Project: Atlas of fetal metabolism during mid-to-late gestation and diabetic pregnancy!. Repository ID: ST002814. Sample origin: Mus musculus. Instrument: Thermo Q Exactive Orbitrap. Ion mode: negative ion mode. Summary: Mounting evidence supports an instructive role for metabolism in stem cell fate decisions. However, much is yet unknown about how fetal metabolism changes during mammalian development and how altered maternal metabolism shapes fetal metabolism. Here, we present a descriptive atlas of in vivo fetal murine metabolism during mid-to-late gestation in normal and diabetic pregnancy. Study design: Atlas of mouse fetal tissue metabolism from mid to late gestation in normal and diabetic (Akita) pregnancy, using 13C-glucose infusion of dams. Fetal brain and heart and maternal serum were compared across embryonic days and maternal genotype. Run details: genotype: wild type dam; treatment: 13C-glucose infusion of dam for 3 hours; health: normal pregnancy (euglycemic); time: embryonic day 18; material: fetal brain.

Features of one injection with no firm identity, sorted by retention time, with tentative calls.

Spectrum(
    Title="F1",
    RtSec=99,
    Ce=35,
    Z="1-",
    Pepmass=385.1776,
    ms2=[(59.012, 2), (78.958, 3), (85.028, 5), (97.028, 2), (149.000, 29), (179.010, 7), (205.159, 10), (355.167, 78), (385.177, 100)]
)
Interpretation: Reads as metal adduct ion.

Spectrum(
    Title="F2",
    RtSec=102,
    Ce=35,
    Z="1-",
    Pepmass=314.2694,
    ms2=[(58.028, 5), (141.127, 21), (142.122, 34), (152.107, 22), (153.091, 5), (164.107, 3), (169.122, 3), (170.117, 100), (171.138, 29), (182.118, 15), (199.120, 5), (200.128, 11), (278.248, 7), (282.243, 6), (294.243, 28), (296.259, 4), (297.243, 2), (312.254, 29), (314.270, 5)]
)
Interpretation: Composition C18H36NO3-; not identified further.

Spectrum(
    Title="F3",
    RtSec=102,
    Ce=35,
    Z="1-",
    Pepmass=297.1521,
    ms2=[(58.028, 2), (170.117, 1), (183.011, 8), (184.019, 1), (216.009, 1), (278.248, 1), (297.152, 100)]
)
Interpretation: Ion C16H25O3S-, likely [M-H]- of C16H26O3S; structure open.

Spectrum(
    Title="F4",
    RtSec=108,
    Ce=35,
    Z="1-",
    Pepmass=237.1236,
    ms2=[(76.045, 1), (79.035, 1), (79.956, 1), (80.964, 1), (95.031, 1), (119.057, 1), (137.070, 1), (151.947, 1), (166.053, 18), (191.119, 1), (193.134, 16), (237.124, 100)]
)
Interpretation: Precursor loses CO2 to 193.134. Ranked ion formulas (unconfirmed): C12H17N2O3- 0.91. If C12H17N2O3-: fragment formulas: 193.134 C11H17N2O-, 191.119 C11H15N2O-. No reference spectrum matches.

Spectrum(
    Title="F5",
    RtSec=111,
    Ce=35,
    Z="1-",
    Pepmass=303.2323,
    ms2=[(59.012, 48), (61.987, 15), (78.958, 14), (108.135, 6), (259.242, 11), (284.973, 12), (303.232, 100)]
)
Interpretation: Composition C20H31O2-; not identified further.

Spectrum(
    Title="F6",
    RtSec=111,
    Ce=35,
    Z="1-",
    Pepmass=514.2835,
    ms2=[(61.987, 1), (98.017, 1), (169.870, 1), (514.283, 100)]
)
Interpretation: Ion formula probably C26H44NO7S-.

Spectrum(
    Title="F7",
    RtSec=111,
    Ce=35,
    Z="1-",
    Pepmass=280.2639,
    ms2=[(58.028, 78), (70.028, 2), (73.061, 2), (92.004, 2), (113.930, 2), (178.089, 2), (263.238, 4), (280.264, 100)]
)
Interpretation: Composition C18H34NO-; not identified further.

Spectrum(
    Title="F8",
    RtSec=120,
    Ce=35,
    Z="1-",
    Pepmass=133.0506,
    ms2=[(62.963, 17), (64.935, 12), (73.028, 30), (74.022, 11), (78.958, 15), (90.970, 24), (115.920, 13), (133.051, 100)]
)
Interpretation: Ion formula probably C5H9O4-. This ion alone may not settle the call.

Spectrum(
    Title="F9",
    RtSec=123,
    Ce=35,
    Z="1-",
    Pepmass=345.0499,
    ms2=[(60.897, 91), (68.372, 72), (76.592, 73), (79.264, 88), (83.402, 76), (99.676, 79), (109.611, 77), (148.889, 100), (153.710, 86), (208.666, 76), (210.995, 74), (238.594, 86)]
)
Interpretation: Reads as inorganic or metal-containing ion. A better scan would help confirm this.

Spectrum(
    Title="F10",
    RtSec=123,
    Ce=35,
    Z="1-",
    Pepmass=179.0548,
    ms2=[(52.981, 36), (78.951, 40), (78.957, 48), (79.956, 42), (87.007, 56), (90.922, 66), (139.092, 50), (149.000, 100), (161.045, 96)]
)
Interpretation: Ion formula probably C6H11O6-. A better scan would help confirm this. Much of the strong signal is not assigned to this ion.

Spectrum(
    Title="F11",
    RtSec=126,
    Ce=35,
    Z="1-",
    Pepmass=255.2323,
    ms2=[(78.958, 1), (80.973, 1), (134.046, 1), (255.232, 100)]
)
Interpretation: Composition C16H31O2-; not identified further.

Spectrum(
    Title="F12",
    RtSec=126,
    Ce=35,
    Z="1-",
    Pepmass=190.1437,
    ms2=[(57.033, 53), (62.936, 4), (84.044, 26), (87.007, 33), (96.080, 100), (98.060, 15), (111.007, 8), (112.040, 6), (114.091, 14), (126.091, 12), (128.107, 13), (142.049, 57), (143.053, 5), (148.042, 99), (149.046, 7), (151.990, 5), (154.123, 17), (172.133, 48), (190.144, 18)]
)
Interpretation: Composition C9H20NO3-; not identified further. A better scan would help confirm this.

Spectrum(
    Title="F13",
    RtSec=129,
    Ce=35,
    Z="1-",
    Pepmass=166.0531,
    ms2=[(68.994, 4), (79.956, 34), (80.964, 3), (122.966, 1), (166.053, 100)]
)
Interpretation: Reads as inorganic or metal-containing ion. A better scan would help confirm this.

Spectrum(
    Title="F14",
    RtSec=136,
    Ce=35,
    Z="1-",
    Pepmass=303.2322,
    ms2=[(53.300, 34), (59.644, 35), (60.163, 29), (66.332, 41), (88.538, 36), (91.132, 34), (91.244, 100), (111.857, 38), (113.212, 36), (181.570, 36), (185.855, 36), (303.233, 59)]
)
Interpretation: Ion formula probably C20H31O2-. A better scan would help confirm this. Much of the strong signal is not assigned to this ion.

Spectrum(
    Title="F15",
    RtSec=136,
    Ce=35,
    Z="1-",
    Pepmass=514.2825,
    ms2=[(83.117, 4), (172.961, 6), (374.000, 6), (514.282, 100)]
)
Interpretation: Ion formula probably C26H44NO7S-. A better scan would help confirm this.
